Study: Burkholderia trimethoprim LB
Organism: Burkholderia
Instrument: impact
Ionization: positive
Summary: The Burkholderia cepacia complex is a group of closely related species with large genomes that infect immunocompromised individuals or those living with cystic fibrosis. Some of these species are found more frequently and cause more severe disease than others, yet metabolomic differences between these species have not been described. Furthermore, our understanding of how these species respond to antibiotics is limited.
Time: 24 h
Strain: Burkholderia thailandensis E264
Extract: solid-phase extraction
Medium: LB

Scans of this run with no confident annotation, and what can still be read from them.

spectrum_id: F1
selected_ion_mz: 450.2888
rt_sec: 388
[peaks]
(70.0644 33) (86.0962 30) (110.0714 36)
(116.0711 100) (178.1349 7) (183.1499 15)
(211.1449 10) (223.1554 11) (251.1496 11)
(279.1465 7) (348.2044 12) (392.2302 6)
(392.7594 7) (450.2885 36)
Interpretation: Low-mass fragments fit 116.0711 C5H10NO2+, 86.0962 C5H12N+, 70.0644 C4H8N+. Often a marker: 86.0962 (leucine or isoleucine immonium), 70.0644 (proline immonium); isomers are possible.

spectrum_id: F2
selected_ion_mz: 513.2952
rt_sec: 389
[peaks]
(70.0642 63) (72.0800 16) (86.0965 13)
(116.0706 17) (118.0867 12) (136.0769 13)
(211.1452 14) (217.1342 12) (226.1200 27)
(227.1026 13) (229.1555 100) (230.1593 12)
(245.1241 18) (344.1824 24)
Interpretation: Low-mass fragments fit 136.0769 C8H10NO+, 118.0867 C5H12NO2+, 116.0706 C5H10NO2+, 86.0965 C5H12N+, 72.0800 C4H10N+, 70.0642 C4H8N+. Often a marker: 70.0642 (proline immonium); isomers are possible.

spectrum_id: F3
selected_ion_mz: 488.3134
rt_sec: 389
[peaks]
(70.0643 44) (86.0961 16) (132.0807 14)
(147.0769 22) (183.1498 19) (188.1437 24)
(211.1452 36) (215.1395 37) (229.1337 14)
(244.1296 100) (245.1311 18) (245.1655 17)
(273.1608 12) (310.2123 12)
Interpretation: Tentative composition C23H48NNaO6P+. The call may need more than this one scan.
